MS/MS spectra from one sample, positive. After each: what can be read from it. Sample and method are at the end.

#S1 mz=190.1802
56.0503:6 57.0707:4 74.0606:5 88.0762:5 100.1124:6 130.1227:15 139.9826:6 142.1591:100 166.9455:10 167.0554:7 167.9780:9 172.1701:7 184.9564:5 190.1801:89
C10H24NO2+; most likely C10H23NO2 as [M+H]+. No structure assigned. Estimated probability 0.75. Observed at 143 s.
Chance of each structure for C10H23NO2 [M+H]+: N-butyl-N-(2-hydroxyethyl)butan-1-amine oxide, CCCC[N+]([O-])(CCO)CCCC (in silico) (8%) | 2-(dibutylamino)ethane-1,1-diol, CCCCN(CCCC)CC(O)O (4%) | other (88%)
Peak assignments: 190.1801 precursor | 172.1701 C10H22NO+ (H2O lost) | 142.1591 C9H20N+ (CH4O2 lost) | 130.1227 C7H16NO+ (C3H8O lost) | 100.1124 C6H14N+ (C4H10O2 lost) | 88.0762 C4H10NO+ | 74.0606 C3H8NO+ | 56.0503 C3H6N+

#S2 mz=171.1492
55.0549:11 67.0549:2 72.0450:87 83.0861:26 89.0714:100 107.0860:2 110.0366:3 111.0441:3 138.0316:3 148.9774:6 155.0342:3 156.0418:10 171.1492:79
C9H19N2O+; most likely C9H18N2O as [M+H]+. No structure assigned. Estimated probability 0.90. Observed at 145 s.
Chance of each structure for C9H18N2O [M+H]+: 3-Cyclohexyl-1,1-dimethylurea, CN(C)C(=O)NC1CCCCC1 (24%) | other (76%)
Peak assignments: 171.1492 precursor | 89.0714 C3H9N2O+ (C6H10 lost) | 83.0861 C6H11+ (C3H8N2O lost) | 72.0450 C3H6NO+ (C6H13N lost) | 55.0549 C4H7+

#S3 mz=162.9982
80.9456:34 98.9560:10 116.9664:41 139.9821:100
Likely inorganic or metal-containing ion. Estimated probability 0.80. Observed at 145 s.

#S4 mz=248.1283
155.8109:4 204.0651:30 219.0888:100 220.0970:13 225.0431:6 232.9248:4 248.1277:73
C14H18NO3+; most likely C14H17NO3 as [M+H]+. No structure assigned. Estimated probability 0.90. Observed at 148 s.
Chance of each structure for C14H17NO3 [M+H]+: 7-(diethylamino)-4-(hydroxymethyl)chromen-2-one, CCN(CC)c1ccc2c(CO)cc(=O)oc2c1 (12%) | CCN(CC)c1ccc2c(C)cc(=O)oc2c1O (in silico) (6%) | other (82%)
Peak assignments: 248.1277 precursor | 220.0970 C12H14NO3+ (C2H4 lost) | 219.0888 C12H13NO3+• | 204.0651 C11H10NO3+ (C3H8 lost)

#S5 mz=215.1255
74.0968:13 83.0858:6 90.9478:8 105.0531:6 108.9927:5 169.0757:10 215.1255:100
Ion formula probably C9H20NaO4+. This ion alone may not settle the call. Observed at 149 s.

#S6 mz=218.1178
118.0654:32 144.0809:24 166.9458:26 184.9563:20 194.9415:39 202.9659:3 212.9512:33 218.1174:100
Ion formula probably C13H16NO2+. Observed at 151 s.

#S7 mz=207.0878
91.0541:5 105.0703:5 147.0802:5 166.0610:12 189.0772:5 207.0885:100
Ion formula probably C9H11N4O2+. This scan alone may not settle the call. Estimated probability 0.83. Observed at 151 s.
Peak assignments: 207.0885 precursor | 189.0772 C9H9N4O+ (H2O lost) | 166.0610 C7H8N3O2+ (C2H3N lost) | 147.0802 C8H9N3+• | 91.0541 C7H7+

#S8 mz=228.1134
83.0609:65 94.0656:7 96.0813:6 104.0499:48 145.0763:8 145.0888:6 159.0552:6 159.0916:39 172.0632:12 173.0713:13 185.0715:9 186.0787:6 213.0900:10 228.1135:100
The ion is C13H14N3O+. Estimated probability 1.00. Observed at 152 s.
Chance of each structure for C13H15N3O2 [M+H-H2O]+: 4-Acetamidoantipyrine, CC(=O)Nc1c(C)n(C)n(-c2ccccc2)c1=O (30%) | other (70%)
Peak assignments: 228.1135 precursor | 213.0900 C12H11N3O+• | 185.0715 C11H9N2O+ (C2H5N lost) | 173.0713 C10H9N2O+ (C3H5N lost) | 172.0632 C10H8N2O+• | 159.0916 C10H11N2+ (C3H3NO lost) | 159.0552 C9H7N2O+ (C4H7N lost) | 145.0763 C9H9N2+ (C4H5NO lost) | 104.0499 C7H6N+ | 96.0813 C6H10N+ | 94.0656 C6H8N+ | 83.0609 C4H7N2+

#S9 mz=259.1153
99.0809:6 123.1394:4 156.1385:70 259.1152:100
The ion is C10H20NaO6+. This ion alone may not settle the call. Observed at 152 s.

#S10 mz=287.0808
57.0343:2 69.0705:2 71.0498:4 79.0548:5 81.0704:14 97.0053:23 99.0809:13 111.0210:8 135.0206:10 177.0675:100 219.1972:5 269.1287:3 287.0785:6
Likely CCC1(COP(C)(=O)OC)COP(C)(=O)OC1 (C9H20O6P2, [M+H]+). Estimated probability 0.78. Observed at 155 s.
Chance of each structure for C9H20O6P2 [M+H]+: CCC1(COP(C)(=O)OC)COP(C)(=O)OC1 (78%) | other (22%)
Peak assignments: 287.0785 precursor | 177.0675 C7H14O3P+ | 135.0206 C4H8O3P+ | 111.0210 C2H8O3P+ | 99.0809 C6H11O+ | 97.0053 CH6O3P+ | 81.0704 C6H9+ | 79.0548 C6H7+

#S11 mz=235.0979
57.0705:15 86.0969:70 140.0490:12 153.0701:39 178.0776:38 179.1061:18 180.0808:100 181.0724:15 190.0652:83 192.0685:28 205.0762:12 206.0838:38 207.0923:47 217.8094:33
C14H11N4+; most likely C14H10N4 as [M+H]+. No structure assigned. Observed at 156 s.

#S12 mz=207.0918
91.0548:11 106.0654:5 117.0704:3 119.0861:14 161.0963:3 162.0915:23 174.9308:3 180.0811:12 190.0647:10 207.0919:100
C14H11N2+; most likely C14H10N2 as [M+H]+. No structure assigned. Observed at 157 s.

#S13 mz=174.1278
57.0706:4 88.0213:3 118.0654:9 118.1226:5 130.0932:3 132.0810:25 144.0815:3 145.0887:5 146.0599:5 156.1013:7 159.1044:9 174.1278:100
Tentatively 2,2,4-Trimethyl-1,2-dihydroquinoline, CC1=CC(C)(C)Nc2ccccc21 (C12H15N, [M+H]+). Estimated probability 0.58. Observed at 158 s.
Chance of each structure for C12H15N [M+H]+: 2,2,4-Trimethyl-1,2-dihydroquinoline, CC1=CC(C)(C)Nc2ccccc21 (58%) | 3-(2-methylpropyl)-1H-indole, CC(C)Cc1c[nH]c2ccccc12 (7%) | 3-butyl-1H-indole, CCCCc1c[nH]c2ccccc12 (4%) | other (31%)
Peak assignments: 174.1278 precursor | 159.1044 C11H13N+• | 145.0887 C10H11N+• | 144.0815 C10H10N+ (C2H6 lost) | 132.0810 C9H10N+ (C3H6 lost) | 118.0654 C8H8N+ (C4H8 lost) | 57.0706 C4H9+

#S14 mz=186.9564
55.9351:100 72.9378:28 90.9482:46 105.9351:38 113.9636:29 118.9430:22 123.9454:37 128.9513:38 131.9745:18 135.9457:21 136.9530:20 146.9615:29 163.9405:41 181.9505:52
Likely inorganic or metal-containing ion. Estimated probability 0.80. Observed at 164 s.

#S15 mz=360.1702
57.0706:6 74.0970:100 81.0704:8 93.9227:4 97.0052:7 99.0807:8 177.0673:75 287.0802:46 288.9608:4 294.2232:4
By mass alone: 99.0807 C6H11O+, 81.0704 C6H9+. Observed at 165 s.

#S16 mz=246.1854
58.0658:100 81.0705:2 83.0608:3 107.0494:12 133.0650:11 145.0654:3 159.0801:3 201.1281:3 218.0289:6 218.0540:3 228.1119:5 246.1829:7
Likely Desvenlafaxine, CN(C)CC(c1ccc(O)cc1)C1(O)CCCCC1 (C16H25NO2, [M+H-H2O]+). Estimated probability 0.80. Observed at 167 s.
Chance of each structure: Desvenlafaxine, CN(C)CC(c1ccc(O)cc1)C1(O)CCCCC1 as [M+H-H2O]+ (80%) | 4-[1-(cyclohexen-1-yl)-2-(dimethylamino)ethyl]phenol, CN(C)CC(C1=CCCCC1)c1ccc(O)cc1 as [M+H]+ (7%) | other (13%)
Peak assignments: 246.1829 precursor | 133.0650 C9H9O+ | 107.0494 C7H7O+ | 58.0658 C3H8N+ dimethyliminium

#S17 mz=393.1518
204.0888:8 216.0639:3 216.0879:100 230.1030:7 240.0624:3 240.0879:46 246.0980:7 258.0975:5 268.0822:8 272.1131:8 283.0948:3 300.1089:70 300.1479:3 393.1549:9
Tentatively COC(=O)NC(C(=O)OC)C(O)Cc1c(C)nc2n(C)c3nc[nH]c3c(=O)n12 (C16H20N6O6, [M+H]+). Estimated probability 0.66. Observed at 168 s.
Chance of each structure for C16H20N6O6 [M+H]+: COC(=O)NC(C(=O)OC)C(O)Cc1c(C)nc2n(C)c3nc[nH]c3c(=O)n12 (66%) | COC(=O)NC(CC(O)c1c(C)nc2n(C)c3nc[nH]c3c(=O)n12)C(=O)OC (in silico) (3%) | other (31%)
Peak assignments: 393.1549 precursor | 300.1089 C14H14N5O3+ (C2H7NO3 lost) | 272.1131 C12H18NO6+ | 268.0822 C12H14NO6+ | 258.0975 C11H16NO6+ | 204.0888 C9H10N5O+

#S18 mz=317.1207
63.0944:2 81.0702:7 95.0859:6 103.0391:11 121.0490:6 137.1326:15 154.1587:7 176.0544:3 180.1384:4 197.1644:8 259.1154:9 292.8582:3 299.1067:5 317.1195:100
Ion formula probably C12H22NaO8+. Estimated probability 0.62. Observed at 168 s.
Peak assignments: 317.1195 precursor | 259.1154 C10H20NaO6+ (C2H2O2 lost) | 137.1326 C10H17+ | 121.0490 C4H9O4+ | 103.0391 C4H7O3+ | 95.0859 C7H11+ | 81.0702 C6H9+

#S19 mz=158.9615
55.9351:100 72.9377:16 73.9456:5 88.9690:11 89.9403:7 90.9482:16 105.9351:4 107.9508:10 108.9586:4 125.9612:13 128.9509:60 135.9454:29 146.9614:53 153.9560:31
Likely inorganic or metal-containing ion. Estimated probability 0.80. Observed at 169 s.

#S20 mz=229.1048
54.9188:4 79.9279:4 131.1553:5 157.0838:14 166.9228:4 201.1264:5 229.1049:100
Ion formula probably C9H18NaO5+. This scan alone may not settle the call. Observed at 170 s.

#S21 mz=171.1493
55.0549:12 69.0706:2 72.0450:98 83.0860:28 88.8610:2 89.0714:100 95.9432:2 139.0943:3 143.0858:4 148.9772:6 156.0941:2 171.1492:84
C9H19N2O+; most likely C9H18N2O as [M+H]+. No structure assigned. Estimated probability 0.90. Observed at 172 s.
Chance of each structure for C9H18N2O [M+H]+: 3-Cyclohexyl-1,1-dimethylurea, CN(C)C(=O)NC1CCCCC1 (24%) | other (76%)
Peak assignments: 171.1492 precursor | 89.0714 C3H9N2O+ (C6H10 lost) | 83.0860 C6H11+ (C3H8N2O lost) | 72.0450 C3H6NO+ (C6H13N lost) | 55.0549 C4H7+

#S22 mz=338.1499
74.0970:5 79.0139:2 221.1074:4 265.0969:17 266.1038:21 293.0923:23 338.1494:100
Likely Zolpidem carboxylic acid, Cc1ccc2nc(-c3ccc(C(=O)O)cc3)c(CC(=O)N(C)C)n2c1 (C19H19N3O3, [M+H]+). Estimated probability 0.84. Observed at 176 s.
Chance of each structure for C19H19N3O3 [M+H]+: Zolpidem carboxylic acid, Cc1ccc2nc(-c3ccc(C(=O)O)cc3)c(CC(=O)N(C)C)n2c1 (84%) | Cc1ccc(-c2nc3ccc(C(=O)O)cn3c2CC(=O)N(C)C)cc1 (9%) | other (7%)
Peak assignments: 338.1494 precursor | 293.0923 C17H13N2O3+ (C2H7N lost) | 265.0969 C16H13N2O2+ (C3H7NO lost) | 221.1074 C15H13N2+ | 74.0970 C4H12N+

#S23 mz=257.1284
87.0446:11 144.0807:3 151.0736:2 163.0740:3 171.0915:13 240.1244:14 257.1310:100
By mass alone: 171.0915 C11H11N2+, 144.0807 C10H10N+, 87.0446 C4H7O2+. Observed at 176 s.

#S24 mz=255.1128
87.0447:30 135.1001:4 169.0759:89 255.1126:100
C15H15N2O2+; most likely C15H14N2O2 as [M+H]+. No structure assigned. Estimated probability 0.89. Observed at 177 s.
Peak assignments: 255.1126 precursor | 169.0759 C11H9N2+ (C4H6O2 lost) | 87.0447 C4H7O2+

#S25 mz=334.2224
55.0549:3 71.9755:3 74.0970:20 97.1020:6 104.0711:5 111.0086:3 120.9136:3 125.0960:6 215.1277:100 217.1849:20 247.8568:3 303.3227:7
Ranked ion formulas (unconfirmed): C16H32NO6+ 0.75. Under C16H32NO6+: peaks explained: 215.1277 C11H19O4+, 125.0960 C8H13O+, 104.0711 C4H10NO2+, 97.1020 C7H13+, 74.0970 C4H12N+. Observed at 178 s.

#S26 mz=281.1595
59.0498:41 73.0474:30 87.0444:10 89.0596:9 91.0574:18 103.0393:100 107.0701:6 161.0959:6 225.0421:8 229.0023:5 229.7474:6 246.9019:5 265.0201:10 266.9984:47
C12H25O7+; most likely C12H24O7 as [M+H]+. No structure assigned. Estimated probability 0.89. Observed at 179 s.
Peak assignments: 161.0959 C11H13O+ | 107.0701 C4H11O3+ | 103.0393 C4H7O3+ | 89.0596 C4H9O2+ | 87.0444 C4H7O2+ | 59.0498 C3H7O+

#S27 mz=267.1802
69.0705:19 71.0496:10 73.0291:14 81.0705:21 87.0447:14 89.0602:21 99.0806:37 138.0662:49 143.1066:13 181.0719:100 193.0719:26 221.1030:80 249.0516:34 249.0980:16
Ion formula probably C12H27O6+. This scan alone may not settle the call. Observed at 180 s.

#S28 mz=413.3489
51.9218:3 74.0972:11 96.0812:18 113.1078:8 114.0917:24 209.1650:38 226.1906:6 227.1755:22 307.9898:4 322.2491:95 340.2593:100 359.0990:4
By mass alone: 114.0917 C6H12NO+, 113.1078 C6H13N2+, 96.0812 C6H10N+. Ranked ion formulas (unconfirmed): C22H45N4O3+ 0.48. Observed at 183 s.

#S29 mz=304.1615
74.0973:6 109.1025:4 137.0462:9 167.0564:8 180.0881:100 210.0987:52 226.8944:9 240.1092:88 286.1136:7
Unassigned. Observed at 185 s.

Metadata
Source given for the study: environmental samples
Acquired on: Q Exactive HF
Preparation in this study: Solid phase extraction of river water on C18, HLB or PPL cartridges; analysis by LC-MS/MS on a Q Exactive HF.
Material: river water dissolved organic matter
Extract: C18 solid phase extraction
Data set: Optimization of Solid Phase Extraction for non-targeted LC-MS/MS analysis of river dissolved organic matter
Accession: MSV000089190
